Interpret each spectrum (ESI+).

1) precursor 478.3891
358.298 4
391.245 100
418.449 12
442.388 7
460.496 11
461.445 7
Tentative composition C29H52NO4+. This scan alone may not settle the call. Much of the strong signal is not assigned to this ion. It comes off at 12.7 min.

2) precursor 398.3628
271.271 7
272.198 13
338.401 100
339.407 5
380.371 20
The ion is C24H48NO3+. This scan alone may not settle the call. Much of the strong signal is not assigned to this ion. It comes off at 12.7 min.

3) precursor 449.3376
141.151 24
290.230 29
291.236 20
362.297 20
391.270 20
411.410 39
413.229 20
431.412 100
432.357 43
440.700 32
Tentative composition C26H45N2O4+. This scan alone may not settle the call. Much of the strong signal is not assigned to this ion. It comes off at 13.0 min.

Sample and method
Sample origin: Homo sapiens
Instrument: LTQ Orbitrap Velos
Study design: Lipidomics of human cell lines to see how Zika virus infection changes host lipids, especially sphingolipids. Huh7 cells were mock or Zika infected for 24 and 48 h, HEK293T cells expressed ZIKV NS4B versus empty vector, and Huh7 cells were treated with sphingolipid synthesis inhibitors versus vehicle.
Method: positive ion mode lipidomics, LC-MS/MS
Strain: Huh7 cell line
Dose: 5 uM
Material: cultured cells (lipid extract)
Time: 72 h
Study: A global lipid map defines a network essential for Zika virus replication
